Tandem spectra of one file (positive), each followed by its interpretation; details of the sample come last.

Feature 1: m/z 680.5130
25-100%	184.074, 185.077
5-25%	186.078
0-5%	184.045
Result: Ion formula probably C36H73NO8P+. What was isolated is the M+2 isotope of that ion. Eluted at 983 s.

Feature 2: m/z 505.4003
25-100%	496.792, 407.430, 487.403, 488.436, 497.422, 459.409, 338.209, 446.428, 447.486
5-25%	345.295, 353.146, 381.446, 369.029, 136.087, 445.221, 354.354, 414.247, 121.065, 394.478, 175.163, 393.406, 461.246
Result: Ion formula probably C30H53N2O4+. This scan alone may not settle the call. Some main peaks are unassigned, so the spectrum may be mixed. Eluted at 956 s.

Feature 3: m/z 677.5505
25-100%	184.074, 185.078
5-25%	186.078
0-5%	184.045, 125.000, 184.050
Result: Reads as inorganic or metal-containing ion. This scan alone may not settle the call. Eluted at 993 s.

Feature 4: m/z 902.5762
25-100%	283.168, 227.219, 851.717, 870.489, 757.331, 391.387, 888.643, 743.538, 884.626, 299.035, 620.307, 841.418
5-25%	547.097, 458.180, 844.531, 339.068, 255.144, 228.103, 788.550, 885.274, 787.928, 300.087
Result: Ion formula probably C47H85NO13P+. Some main peaks are unassigned, so the spectrum may be mixed. Eluted at 950 s.

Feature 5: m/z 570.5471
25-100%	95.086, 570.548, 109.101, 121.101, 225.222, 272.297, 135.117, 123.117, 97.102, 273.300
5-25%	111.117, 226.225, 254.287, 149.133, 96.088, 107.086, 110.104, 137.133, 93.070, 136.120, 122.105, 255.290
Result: Tentative formulas, best first: C35H72NO4+ 0.52. Assuming C35H72NO4+: fragment formulas: 225.222 C15H29O+, 149.133 C11H17+, 137.133 C10H17+, 135.117 C10H15+, 123.117 C9H15+, 121.101 C9H13+, 111.117 C8H15+, 109.101 C8H13+, 107.086 C8H11+, 97.102 C7H13+, 95.086 C7H11+, 93.070 C7H9+. Eluted at 973 s.

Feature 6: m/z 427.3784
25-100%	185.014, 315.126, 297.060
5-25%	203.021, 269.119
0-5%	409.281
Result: The ion is C26H51O4+. This scan alone may not settle the call. Some main peaks are unassigned, so the spectrum may be mixed. Eluted at 972 s.

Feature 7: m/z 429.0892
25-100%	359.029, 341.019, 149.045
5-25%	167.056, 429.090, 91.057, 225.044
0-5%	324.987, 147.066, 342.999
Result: Reads as siloxane background ion. Eluted at 1003 s.

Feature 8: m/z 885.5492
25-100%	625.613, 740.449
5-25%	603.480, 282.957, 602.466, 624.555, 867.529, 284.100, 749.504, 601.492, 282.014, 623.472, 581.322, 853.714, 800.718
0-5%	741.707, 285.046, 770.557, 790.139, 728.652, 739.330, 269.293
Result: Ion formula probably C47H82O13P+. Another ion of the same compound would help confirm this. Some main peaks are unassigned, so the spectrum may be mixed. Eluted at 959 s.

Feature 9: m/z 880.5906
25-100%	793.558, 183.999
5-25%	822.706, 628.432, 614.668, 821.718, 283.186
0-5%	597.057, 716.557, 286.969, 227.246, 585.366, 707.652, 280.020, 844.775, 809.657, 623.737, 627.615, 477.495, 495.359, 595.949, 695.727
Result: Tentatively the lipid PI 36:2 (C45H83O13P, [M+NH4]+). This scan alone may not settle the call. Eluted at 1039 s.
Peak assignments: 793.558: C42H82O11P+ (C3H5NO2 lost)

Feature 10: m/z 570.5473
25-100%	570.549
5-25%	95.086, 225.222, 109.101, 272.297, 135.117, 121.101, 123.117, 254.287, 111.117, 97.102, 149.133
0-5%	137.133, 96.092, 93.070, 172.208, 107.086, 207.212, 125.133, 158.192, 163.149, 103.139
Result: Tentative formulas, best first: C35H72NO4+ 0.41. Small ions: 163.149 C12H19+, 149.133 C11H17+, 137.133 C10H17+, 135.117 C10H15+, 125.133 C9H17+, 123.117 C9H15+, 121.101 C9H13+, 111.117 C8H15+, 109.101 C8H13+, 107.086 C8H11+, 97.102 C7H13+, 95.086 C7H11+, 93.070 C7H9+. Eluted at 1012 s.

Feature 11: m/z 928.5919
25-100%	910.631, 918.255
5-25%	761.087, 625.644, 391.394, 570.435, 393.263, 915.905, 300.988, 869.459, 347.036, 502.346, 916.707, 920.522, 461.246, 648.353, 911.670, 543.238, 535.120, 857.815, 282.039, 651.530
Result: Ion formula probably C49H87NO13P+. Some main peaks are unassigned, so the spectrum may be mixed. Eluted at 1033 s.

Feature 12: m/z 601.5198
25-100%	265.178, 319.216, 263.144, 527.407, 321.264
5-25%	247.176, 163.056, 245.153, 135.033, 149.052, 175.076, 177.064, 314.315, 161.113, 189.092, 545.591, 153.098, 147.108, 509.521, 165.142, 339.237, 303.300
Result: Ion formula probably C39H69O4+. This scan alone may not settle the call. Some main peaks are unassigned, so the spectrum may be mixed. Eluted at 951 s.

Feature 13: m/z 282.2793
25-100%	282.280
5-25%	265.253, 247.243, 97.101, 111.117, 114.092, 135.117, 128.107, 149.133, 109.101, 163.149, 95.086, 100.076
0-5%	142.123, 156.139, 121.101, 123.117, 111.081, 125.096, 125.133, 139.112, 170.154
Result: Tentatively the lipid FA 18:1 amide (C18H35NO, [M+H]+). Eluted at 966 s.
Peak assignments: 282.280: C18H36NO+ precursor; 265.253: C18H33O+ (NH3 lost); 247.243: C18H31+ (H2O + NH3 lost); 170.154: C10H20NO+; 156.139: C9H18NO+; 149.133: C11H17+; 142.123: C8H16NO+; 139.112: C9H15O+; 135.117: C10H15+; 128.107: C7H14NO+; 125.133: C9H17+; 125.096: C8H13O+; 123.117: C9H15+; 121.101: C9H13+; 114.092: C6H12NO+; 111.117: C8H15+; 111.081: C7H11O+; 109.101: C8H13+; 100.076: C5H10NO+; 97.101: C7H13+; 95.086: C7H11+

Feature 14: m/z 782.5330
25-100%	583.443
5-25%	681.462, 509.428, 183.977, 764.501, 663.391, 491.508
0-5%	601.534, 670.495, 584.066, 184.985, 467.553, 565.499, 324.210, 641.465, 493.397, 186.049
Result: Ion formula probably C43H77NO9P+. This scan alone may not settle the call. Eluted at 1020 s.

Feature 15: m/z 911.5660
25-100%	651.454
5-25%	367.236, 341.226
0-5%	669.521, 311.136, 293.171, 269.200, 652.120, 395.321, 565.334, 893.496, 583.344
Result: The ion is C49H84O13P+. This scan alone may not settle the call. Eluted at 1026 s.

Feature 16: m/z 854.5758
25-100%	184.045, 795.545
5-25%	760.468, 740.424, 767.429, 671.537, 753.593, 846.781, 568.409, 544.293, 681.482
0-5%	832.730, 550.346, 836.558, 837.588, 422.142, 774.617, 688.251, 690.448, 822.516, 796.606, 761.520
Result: Ion formula probably C43H85NO13P+. This scan alone may not settle the call. Eluted at 1031 s.
Peak assignments: 671.537: C39H76O6P+; 184.045: C4H10NO7+

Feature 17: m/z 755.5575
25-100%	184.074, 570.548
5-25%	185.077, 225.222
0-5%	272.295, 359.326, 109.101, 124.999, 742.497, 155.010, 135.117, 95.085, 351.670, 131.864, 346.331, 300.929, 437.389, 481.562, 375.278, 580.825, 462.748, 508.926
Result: Tentative formulas, best first: C45H75N2O7+ 0.25. Eluted at 993 s.

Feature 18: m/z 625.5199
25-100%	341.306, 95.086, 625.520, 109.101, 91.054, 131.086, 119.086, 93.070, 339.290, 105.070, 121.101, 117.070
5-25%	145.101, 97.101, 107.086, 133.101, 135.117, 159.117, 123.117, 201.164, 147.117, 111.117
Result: Ion formula probably C41H69O4+. Eluted at 976 s.
Peak assignments: 625.520: C41H69O4+ precursor; 341.306: C21H41O3+; 339.290: C21H39O3+; 201.164: C15H21+; 159.117: C12H15+; 147.117: C11H15+; 145.101: C11H13+; 135.117: C10H15+; 133.101: C10H13+; 131.086: C10H11+; 123.117: C9H15+; 121.101: C9H13+; 119.086: C9H11+; 117.070: C9H9+; 111.117: C8H15+; 109.101: C8H13+; 107.086: C8H11+; 105.070: C8H9+; 97.101: C7H13+; 95.086: C7H11+; 93.070: C7H9+; 91.054: C7H7+

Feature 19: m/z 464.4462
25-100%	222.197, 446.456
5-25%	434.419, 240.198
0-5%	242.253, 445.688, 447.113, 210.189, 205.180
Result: The ion is C30H58NO2+. This scan alone may not settle the call. Eluted at 1017 s.

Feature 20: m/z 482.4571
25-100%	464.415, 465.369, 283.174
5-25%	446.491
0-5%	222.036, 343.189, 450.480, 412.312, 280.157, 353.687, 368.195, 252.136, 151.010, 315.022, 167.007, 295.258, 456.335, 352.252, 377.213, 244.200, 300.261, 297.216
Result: Ion formula probably C30H60NO3+. Another ion of the same compound would help confirm this. Some main peaks are unassigned, so the spectrum may be mixed. Eluted at 1014 s.

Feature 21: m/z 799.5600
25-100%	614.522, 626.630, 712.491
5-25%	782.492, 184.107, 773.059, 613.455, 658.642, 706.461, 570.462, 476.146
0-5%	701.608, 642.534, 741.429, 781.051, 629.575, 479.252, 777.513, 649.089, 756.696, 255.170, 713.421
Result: Ion formula probably C43H80N2O9P+. Eluted at 1021 s.
Peak assignments: 712.491: C39H71NO8P+ (C4H9NO lost); 613.455: C30H66N2O8P+

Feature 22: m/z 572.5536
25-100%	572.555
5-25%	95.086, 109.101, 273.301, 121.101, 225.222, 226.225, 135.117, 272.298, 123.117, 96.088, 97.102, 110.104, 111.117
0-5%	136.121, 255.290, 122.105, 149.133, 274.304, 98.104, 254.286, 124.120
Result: Small ions: 149.133 C11H17+, 135.117 C10H15+, 123.117 C9H15+, 121.101 C9H13+, 111.117 C8H15+, 109.101 C8H13+, 97.102 C7H13+, 95.086 C7H11+. Eluted at 990 s.

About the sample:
Species: Homo sapiens
Instrument: LTQ Orbitrap Velos
Preparation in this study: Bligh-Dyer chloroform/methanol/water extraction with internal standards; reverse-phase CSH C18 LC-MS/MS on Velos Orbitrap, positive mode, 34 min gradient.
Run details: strain: HEK293T-ACE2; material: cells; treatment: mock infection
Dataset: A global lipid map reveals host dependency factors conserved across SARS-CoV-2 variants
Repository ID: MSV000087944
